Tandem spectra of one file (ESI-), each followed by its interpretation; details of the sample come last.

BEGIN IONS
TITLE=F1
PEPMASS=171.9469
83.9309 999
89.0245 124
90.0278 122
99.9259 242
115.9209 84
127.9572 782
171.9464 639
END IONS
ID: Reads as inorganic or metal-containing ion. (p = 0.80). tR 173 s. Collision energy 40.

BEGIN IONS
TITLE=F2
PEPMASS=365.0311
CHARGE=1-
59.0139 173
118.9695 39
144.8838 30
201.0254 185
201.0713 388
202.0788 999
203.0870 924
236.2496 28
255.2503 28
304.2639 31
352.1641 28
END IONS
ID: Low-mass fragments fit 59.0139 C2H3O2-. Ranked ion formulas (unconfirmed): C20H13O3S2- 0.15. tR 174 s. Collision energy 40.

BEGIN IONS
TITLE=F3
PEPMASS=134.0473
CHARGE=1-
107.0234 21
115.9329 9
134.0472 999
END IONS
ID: Ion formula C5H4N5-; adduct and structure open. This scan alone may not settle the call. (p = 0.97). tR 174 s. Collision energy 10.

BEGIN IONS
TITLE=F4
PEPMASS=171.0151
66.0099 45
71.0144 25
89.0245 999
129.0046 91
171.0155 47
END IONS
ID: Probably not a sample metabolite as such: magnesium adduct ion, MgC5H7O5-. (p = 0.85) The spectrum may be mixed. tR 174 s. Collision energy 40.

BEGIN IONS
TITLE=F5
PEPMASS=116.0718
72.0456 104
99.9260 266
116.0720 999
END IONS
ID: Best ion formula, uncertain: C5H10NO2-. tR 175 s. Collision energy 30.

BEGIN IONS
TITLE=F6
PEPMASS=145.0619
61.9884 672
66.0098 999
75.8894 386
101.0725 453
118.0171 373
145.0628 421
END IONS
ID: Ion formula C5H9N2O3-; adduct and structure open. tR 175 s. Collision energy 30.

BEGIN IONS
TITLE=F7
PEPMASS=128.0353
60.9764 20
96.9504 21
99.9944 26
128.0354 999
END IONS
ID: Best ion formula, uncertain: C5H6NO3-. tR 175 s. Collision energy 20.

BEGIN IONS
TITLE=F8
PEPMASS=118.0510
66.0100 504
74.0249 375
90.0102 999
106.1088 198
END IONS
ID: Ion formula C4H8NO3-; adduct and structure open. tR 176 s. Collision energy 25.

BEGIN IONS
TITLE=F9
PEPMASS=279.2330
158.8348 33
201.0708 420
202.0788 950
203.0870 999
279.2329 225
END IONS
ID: Best ion formula, uncertain: C18H31O2-. Some main peaks are unassigned, so the spectrum may be mixed. tR 177 s. Collision energy 40.

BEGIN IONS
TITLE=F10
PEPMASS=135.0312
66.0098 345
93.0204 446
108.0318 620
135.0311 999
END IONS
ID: Ion formula C5H3N4O-; adduct and structure open. (p = 1.00) The spectrum may be mixed. tR 177 s. Collision energy 10.

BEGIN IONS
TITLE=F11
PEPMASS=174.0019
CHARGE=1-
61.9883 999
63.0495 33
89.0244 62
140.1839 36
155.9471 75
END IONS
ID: Reads as inorganic or metal-containing ion. (p = 0.80). tR 178 s. Collision energy 40.

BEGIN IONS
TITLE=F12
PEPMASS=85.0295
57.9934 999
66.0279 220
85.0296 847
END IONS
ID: Ion formula C4H5O2-; adduct and structure open. Another ion of the same compound would help confirm this. The spectrum may be mixed. tR 178 s. Collision energy 10.

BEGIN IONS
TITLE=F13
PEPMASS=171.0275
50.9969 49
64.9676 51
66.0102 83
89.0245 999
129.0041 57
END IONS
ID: Tentatively 3-Hydroxyisobutyric acid, CC(CO)C(=O)O (C4H8O3, [M-H+HCOONa]-). Another ion of the same compound would help confirm this. (p = 0.52). tR 178 s. Collision energy 40.
Annotated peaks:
- 89.0245: C3H5O3-

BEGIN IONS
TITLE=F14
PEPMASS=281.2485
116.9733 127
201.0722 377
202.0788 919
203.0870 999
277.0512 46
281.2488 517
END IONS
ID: Ion formula C18H33O2-; adduct and structure open. Some main peaks are unassigned, so the spectrum may be mixed. tR 179 s. Collision energy 40.

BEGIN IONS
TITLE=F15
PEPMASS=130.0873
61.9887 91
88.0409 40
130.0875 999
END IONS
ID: Ion formula C6H12NO2-; adduct and structure open. This scan alone may not settle the call. tR 179 s. Collision energy 20.

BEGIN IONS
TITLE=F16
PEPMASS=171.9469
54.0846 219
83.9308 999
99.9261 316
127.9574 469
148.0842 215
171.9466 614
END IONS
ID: Reads as inorganic or metal-containing ion. (p = 0.65). tR 180 s. Collision energy 40.

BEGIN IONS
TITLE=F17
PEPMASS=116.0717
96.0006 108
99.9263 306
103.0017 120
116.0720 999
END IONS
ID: Best ion formula, uncertain: C5H10NO2-. The spectrum may be mixed. tR 180 s. Collision energy 30.

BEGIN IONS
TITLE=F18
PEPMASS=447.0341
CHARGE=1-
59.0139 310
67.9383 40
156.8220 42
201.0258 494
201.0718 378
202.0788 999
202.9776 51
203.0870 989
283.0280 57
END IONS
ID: Low-mass fragments fit 59.0139 C2H3O2-. tR 180 s. Collision energy 40.

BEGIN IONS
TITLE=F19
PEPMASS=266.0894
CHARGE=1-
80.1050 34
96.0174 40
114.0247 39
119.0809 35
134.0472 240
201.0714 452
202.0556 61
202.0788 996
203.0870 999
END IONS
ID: Best ion formula, uncertain: C10H12N5O4-. Some main peaks are unassigned, so the spectrum may be mixed. tR 180 s. Collision energy 50.

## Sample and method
Acquired on: Thermo Orbitrap Exploris 120
Method: QC scan range m/z 70-1050
Run type: pooled QC
Sample: chromatography: HILIC; Atlantis Premier BEH Z-HILIC Column (2.1 × 100 mm, 1.7 μm); material: Colon
Data set: Untargeted metabolomics of the colon tissues from TIGARf/f mice and TIGARf/fVil1-Cre mice
Repository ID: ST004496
